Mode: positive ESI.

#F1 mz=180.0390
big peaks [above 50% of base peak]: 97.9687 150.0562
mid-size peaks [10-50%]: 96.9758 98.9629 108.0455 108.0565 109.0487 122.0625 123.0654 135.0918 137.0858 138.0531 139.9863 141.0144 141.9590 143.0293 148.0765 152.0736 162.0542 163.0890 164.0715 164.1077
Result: No annotation. Retention time: 134 s.

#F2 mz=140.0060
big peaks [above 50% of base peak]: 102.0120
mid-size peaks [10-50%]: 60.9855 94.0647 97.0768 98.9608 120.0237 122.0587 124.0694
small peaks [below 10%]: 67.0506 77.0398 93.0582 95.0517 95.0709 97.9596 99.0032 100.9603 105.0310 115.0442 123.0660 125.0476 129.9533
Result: No annotation. Retention time: 134 s.

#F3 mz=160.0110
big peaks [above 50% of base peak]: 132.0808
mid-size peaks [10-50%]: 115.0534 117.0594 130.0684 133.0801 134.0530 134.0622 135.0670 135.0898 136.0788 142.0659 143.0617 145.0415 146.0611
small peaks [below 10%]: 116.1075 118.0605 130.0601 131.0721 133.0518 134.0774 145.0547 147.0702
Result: No annotation. Retention time: 134 s.

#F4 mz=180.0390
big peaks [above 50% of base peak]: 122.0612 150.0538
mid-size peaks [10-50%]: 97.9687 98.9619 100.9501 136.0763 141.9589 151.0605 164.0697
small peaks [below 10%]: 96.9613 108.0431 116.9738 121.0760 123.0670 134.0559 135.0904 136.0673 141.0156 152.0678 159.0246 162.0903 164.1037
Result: No annotation. Retention time: 135 s.

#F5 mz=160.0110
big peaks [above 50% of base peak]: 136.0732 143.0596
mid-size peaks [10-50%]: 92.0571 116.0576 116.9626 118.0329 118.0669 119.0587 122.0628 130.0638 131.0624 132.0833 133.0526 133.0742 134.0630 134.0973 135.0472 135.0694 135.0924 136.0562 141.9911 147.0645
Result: No annotation. Retention time: 135 s.

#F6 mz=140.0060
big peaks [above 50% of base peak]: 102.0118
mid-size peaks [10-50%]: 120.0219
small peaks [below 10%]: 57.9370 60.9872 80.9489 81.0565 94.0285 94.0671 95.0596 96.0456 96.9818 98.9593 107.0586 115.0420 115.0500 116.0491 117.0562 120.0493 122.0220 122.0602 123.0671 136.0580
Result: No annotation. Retention time: 136 s.

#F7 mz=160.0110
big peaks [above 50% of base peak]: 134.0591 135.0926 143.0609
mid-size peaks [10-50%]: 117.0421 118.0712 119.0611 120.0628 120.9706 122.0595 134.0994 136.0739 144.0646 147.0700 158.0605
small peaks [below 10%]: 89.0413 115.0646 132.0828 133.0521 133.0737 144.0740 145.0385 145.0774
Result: No annotation. Retention time: 136 s.

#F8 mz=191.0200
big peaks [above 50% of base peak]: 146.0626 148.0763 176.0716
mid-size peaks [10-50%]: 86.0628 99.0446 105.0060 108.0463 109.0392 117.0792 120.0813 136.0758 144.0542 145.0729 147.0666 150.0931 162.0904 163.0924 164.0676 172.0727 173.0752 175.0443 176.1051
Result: Low-mass fragments fit 109.0392 C5H5N2O+. Retention time: 136 s.

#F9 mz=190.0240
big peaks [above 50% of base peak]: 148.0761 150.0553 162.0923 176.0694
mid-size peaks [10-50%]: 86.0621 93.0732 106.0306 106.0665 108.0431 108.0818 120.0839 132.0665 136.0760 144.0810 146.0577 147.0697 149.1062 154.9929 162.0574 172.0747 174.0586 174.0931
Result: No confident match or formula. Retention time: 137 s.

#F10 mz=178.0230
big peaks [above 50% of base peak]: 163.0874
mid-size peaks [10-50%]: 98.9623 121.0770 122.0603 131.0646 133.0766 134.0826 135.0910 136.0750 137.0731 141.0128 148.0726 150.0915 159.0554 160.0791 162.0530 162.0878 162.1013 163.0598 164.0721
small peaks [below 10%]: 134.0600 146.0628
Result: Not annotated. Retention time: 137 s.

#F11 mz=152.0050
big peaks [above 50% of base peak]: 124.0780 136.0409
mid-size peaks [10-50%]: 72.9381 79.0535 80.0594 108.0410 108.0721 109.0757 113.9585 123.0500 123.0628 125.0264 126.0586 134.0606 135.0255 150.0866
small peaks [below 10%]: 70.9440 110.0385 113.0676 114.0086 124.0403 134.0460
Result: Not annotated. Retention time: 137 s.

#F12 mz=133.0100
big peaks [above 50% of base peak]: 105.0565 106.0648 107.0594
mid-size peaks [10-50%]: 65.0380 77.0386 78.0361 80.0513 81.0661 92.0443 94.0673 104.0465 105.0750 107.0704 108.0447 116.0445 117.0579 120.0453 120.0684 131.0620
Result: Unassigned. Retention time: 138 s.

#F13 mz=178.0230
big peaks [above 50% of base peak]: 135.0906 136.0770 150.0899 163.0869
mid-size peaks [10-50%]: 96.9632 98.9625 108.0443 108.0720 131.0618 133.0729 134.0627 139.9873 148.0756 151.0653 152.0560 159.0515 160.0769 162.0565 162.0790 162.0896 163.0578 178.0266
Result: Unknown. Retention time: 138 s.

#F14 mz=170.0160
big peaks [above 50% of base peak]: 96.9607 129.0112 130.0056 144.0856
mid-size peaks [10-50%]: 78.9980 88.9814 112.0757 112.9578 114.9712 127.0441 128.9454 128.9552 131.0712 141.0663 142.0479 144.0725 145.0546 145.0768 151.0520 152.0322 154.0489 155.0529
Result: Unassigned. Retention time: 139 s.

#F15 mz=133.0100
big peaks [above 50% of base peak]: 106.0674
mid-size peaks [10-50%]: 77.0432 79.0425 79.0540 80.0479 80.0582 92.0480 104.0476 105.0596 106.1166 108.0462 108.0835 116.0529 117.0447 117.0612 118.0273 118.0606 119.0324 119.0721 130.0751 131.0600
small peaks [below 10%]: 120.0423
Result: Not annotated. Retention time: 139 s.

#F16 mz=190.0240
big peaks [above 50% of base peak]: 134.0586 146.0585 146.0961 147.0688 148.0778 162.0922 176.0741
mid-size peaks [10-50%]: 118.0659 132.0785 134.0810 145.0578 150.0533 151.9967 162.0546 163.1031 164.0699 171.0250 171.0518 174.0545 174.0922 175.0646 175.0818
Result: Unknown. Retention time: 139 s.

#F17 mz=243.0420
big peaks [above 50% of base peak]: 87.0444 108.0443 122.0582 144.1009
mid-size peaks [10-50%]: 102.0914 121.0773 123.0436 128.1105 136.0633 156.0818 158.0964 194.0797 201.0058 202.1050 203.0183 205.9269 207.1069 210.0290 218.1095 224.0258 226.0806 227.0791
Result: Low-mass fragments fit 87.0444 C4H7O2+. Retention time: 139 s.

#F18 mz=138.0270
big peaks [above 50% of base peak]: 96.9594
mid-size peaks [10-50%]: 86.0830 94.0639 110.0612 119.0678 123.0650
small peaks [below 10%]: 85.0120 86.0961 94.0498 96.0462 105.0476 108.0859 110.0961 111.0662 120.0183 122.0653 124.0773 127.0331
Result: No confident match or formula. Retention time: 139 s.

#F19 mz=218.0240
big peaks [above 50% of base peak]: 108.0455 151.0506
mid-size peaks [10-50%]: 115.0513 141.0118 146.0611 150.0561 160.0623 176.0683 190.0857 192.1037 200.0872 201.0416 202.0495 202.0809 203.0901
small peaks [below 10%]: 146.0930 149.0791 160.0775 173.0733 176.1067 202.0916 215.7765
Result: No confident match or formula. Retention time: 139 s.

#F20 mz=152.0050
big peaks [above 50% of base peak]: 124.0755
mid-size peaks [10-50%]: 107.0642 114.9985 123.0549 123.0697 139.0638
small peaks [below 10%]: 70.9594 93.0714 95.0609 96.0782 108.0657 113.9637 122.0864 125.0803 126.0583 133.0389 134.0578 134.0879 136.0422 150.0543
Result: No confident match or formula. Retention time: 140 s.

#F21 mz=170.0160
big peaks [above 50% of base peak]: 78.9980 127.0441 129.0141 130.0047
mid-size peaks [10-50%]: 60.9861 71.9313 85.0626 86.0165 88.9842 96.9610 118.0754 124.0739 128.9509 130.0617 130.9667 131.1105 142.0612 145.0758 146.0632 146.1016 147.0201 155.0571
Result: No confident match or formula. Retention time: 140 s.

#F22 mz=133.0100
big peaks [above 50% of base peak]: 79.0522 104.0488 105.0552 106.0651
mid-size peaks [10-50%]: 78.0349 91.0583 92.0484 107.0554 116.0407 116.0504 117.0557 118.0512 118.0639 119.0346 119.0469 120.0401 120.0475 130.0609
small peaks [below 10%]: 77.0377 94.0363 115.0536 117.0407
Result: Unknown. Retention time: 140 s.

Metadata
Source: Lecanicillium psalliotae
Acquired on: Xevo TQ MS
Medium: coffee
Strain: H35
Project: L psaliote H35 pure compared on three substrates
